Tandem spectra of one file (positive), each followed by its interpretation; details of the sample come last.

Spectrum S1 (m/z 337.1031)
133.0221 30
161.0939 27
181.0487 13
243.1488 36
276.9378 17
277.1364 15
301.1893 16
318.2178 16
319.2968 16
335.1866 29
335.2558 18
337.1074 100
Ion formula probably C18H18NaO5+. Another ion of the same compound would help confirm this. Retention 232 s.

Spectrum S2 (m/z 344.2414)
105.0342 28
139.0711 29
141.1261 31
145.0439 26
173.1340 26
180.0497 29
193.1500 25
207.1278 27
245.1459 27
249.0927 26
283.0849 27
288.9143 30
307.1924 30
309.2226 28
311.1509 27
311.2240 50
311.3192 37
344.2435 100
Ion formula probably C18H34NO5+. This scan alone may not settle the call. Some main peaks are unassigned, so the spectrum may be mixed. Retention 233 s.

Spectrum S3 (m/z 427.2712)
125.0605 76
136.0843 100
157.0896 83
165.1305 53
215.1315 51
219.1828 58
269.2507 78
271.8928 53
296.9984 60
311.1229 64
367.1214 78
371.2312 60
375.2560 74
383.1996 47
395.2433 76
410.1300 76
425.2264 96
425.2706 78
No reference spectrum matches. No formula scored well. Neutral losses: CH4O to 395.2433. Fragments with one fitting formula: 125.0605 C7H9O2+. Retention 246 s.

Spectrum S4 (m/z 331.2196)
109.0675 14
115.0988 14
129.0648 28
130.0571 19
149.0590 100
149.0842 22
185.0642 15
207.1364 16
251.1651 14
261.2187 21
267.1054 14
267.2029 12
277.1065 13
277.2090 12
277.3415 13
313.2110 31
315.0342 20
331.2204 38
Likely formula C16H30N2O5 ([M+H]+, ion C16H31N2O5+). This scan alone may not settle the call. Retention 245 s.
Annotated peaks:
- 331.2204 C16H31N2O5+ precursor
- 313.2110 C16H29N2O4+ (H2O lost)
- 261.2187 C13H29N2O3+ (C3H2O2 lost)
- 251.1651 C15H23O3+ (CH8N2O2 lost)
- 207.1364 C13H19O2+
- 149.0590 C9H9O2+
- 129.0648 C5H9N2O2+

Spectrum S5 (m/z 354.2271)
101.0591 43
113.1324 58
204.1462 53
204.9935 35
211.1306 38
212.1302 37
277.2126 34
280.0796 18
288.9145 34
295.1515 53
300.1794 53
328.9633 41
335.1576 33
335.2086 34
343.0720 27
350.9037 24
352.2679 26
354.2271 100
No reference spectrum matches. No formula scored well. Neutral losses: C3H9N to 295.1515. Fragments with one fitting formula: 113.1324 C8H17+. Retention 214 s.

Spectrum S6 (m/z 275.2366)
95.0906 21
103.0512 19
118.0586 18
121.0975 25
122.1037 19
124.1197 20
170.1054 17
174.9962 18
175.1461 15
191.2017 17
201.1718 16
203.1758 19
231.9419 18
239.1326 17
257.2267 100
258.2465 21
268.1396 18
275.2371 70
Ion formula C19H31O+; adduct and structure open. Some main peaks are unassigned, so the spectrum may be mixed. Retention 247 s.

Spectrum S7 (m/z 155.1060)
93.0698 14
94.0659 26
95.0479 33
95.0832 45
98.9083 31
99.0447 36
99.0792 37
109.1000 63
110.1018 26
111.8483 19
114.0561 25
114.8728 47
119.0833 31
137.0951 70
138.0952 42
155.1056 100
Likely formula C9H14O2 ([M+H]+, ion C9H15O2+). Retention 233 s.

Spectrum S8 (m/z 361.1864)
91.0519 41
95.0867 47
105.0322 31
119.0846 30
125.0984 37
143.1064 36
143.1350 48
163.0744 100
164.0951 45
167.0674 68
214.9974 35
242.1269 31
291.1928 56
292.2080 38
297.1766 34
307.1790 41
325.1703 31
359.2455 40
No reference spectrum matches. No formula scored well. Fragments with one fitting formula: 95.0867 C7H11+. Retention 224 s.

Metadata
Organism: Homo sapiens
MS platform: maXis
Sample metadata: method: C18 positive ESI, maXis Q-TOF; material: skin swab, Armpit; time: week 9; treatment: personal products resumed; clinical group: healthy
Study: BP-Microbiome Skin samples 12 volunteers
